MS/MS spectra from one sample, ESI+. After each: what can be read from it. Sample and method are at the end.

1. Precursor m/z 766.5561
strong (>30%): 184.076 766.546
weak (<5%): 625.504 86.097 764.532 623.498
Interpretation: Ion formula probably C40H81NO10P+. tR 2.0 min.

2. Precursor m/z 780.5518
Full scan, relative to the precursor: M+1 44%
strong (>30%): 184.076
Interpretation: Ion C44H79NO8P+, likely [M+H]+ of C44H78NO8P; structure open. A better scan would help confirm this. tR 2.0 min.

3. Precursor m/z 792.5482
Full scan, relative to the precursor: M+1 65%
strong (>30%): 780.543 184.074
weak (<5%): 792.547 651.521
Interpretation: Ion formula probably C45H79NO8P+. Much of the strong signal is not assigned to this ion. tR 2.0 min.

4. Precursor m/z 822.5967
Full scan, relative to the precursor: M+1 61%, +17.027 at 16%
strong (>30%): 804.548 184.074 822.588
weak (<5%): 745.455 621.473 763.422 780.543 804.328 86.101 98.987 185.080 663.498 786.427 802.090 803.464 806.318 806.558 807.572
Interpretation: Ion formula probably C47H85NO8P+. Much of the strong signal is not assigned to this ion. tR 2.0 min.

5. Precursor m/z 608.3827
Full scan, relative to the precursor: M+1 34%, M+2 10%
strong (>30%): 133.090 177.114 [C8H17O4+] 89.061 [C4H9O2+] 494.346 591.355 608.374
medium (5-30%): 236.150 [C10H22NO5+] 221.135 [C17H17+] 476.341 547.331 87.045 [C4H7O2+] 353.214 355.224 397.232 459.276 551.250 566.238
weak (<5%): 45.040
Interpretation: Ion formula probably C26H58NO14+. tR 2.0 min.

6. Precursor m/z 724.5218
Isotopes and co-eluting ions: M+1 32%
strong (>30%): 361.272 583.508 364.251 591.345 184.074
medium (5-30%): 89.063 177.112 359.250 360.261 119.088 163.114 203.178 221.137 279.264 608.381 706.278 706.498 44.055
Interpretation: Ion formula probably C41H75NO7P+. tR 2.0 min.

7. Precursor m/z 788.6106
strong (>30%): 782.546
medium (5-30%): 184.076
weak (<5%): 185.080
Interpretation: Ion formula probably C44H87NO8P+. Much of the strong signal is not assigned to this ion. tR 2.0 min.

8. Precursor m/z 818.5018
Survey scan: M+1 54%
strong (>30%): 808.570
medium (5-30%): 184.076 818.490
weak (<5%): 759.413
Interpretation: Ion formula probably C44H78KNO8P+. This ion alone may not settle the call. Much of the strong signal is not assigned to this ion. tR 2.0 min.

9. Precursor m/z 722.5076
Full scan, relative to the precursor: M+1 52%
strong (>30%): 359.253 494.330 [C24H49NO7P+] 364.256 236.145
medium (5-30%): 722.506 476.332 [C28H47NO3P+] 581.493 91.055 [C7H7+] 119.086 [C9H11+] 133.104 135.117 [C10H15+] 266.284 [C18H36N+] 279.269 [C19H35O+] 482.269 [C25H41NO6P+] 548.222 549.236 588.290 704.262
Interpretation: A weak lead: PE 36:4, C41H74NO8P, [M+H-H2O]+. tR 2.0 min.

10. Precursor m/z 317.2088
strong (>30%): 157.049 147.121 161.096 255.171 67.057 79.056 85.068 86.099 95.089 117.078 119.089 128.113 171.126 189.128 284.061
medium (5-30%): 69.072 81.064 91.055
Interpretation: Low-mass fragments fit 91.055 C7H7+, 86.099 C5H12N+, 79.056 C6H7+, 69.072 C5H9+. Commonly read as 91.055 (benzyl or tropylium), 86.099 (leucine or isoleucine immonium), though other structures fit. tR 2.0 min.

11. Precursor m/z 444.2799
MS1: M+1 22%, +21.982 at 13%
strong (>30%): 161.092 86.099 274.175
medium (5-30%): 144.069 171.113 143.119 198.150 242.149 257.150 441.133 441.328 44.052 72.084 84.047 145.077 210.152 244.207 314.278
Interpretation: Low-mass fragments fit 161.092 C6H13N2O3+, 86.099 C5H12N+. Commonly read as 86.099 (leucine or isoleucine immonium), though other structures fit. tR 2.0 min.

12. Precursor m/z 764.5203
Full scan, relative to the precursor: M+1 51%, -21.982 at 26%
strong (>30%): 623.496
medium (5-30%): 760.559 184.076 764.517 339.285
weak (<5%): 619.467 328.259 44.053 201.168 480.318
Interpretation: Ion formula probably C41H76NNaO8P+. This ion alone may not settle the call. tR 2.0 min.

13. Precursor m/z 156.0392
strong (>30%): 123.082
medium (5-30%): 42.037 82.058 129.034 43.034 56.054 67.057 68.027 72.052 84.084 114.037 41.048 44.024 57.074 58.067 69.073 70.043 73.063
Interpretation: No confident match or formula. tR 2.0 min.

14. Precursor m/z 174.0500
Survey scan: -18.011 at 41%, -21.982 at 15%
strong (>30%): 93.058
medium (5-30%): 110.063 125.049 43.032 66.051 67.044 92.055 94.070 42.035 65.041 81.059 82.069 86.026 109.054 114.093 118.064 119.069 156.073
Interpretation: Low-mass fragments fit 42.035 C2H4N+. tR 2.0 min.

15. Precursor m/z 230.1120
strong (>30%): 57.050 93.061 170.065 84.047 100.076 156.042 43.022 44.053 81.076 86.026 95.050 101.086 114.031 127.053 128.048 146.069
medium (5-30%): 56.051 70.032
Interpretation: Low-mass fragments fit 56.051 C3H6N+. tR 2.0 min.

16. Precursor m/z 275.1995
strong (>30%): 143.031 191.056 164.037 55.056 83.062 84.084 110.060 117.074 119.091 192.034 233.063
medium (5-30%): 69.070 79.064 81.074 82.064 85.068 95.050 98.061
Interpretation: Ion formula probably C18H27O2+. The call may need more than this one scan. Much of the strong signal is not assigned to this ion. tR 2.0 min.

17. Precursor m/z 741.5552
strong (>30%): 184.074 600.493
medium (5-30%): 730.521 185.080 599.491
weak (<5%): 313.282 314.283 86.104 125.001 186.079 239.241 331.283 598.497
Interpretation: Probably PC O-34:4, C42H78NO7P, as [M+H]+. What was isolated is the M+1 isotope of that ion. tR 2.0 min.

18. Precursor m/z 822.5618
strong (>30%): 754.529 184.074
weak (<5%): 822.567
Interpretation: Ion formula probably C46H81NO9P+. tR 2.0 min.

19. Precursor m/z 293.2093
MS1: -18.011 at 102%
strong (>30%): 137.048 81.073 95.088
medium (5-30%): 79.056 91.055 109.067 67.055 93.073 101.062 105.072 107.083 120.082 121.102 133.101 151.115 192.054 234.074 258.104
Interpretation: Low-mass fragments fit 101.062 C5H9O2+, 91.055 C7H7+, 79.056 C6H7+, 67.055 C5H7+. Commonly read as 91.055 (benzyl or tropylium), though other structures fit. tR 2.0 min.

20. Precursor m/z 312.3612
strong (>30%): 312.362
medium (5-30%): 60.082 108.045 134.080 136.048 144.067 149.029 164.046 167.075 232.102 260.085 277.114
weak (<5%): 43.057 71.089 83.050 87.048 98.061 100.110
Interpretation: Low-mass fragments fit 60.082 C3H10N+. tR 2.1 min.

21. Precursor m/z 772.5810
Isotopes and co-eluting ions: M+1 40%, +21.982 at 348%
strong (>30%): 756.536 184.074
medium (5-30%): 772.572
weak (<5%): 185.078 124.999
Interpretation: The ion is C43H83NO8P+. Much of the strong signal is not assigned to this ion. tR 2.1 min.

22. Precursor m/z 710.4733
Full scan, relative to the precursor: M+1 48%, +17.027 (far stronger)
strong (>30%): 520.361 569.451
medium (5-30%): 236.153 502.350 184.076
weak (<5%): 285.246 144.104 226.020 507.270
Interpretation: Ranked ion formulas (unconfirmed): C39H69NO8P+ 0.52; C46H64NO5+ 0.12. If right, neutral C39H68NO8P, [M+H]+. If C39H69NO8P+: fragment formulas: 520.361 C30H51NO4P+, 236.153 C10H22NO5+. tR 2.1 min.

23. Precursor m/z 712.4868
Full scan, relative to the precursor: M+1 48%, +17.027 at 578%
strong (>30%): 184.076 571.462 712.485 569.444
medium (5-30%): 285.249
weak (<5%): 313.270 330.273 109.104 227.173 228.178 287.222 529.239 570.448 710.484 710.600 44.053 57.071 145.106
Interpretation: The ion is C37H72NNaO8P+. This ion alone may not settle the call. tR 2.1 min.

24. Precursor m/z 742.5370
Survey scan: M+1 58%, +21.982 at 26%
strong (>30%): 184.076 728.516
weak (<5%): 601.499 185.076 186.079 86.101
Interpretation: Ion formula probably C41H77NO8P+. tR 2.1 min.

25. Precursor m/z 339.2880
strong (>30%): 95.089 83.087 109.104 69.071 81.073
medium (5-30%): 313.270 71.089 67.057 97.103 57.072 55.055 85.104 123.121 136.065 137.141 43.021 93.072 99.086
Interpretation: Ion formula probably C21H39O3+. Possibly formed in the source. Much of the strong signal is not assigned to this ion. tR 2.1 min.

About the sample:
Organism: Haliotis discus hannai
Acquired on: ABI Sciex 5600 TripleTOF
Run details: acclimation: 30 °C for 62 days; treatment: 31 °C acute heat for 3 hours; method: positive ion mode, HILIC; material: hepatopancreas; heat exposure: group H exposure to 31°C for 3hours; chromatography: HILIC; Acquity UPLC BEH Amide (100 x 2.1mm, 1.7µm)
Data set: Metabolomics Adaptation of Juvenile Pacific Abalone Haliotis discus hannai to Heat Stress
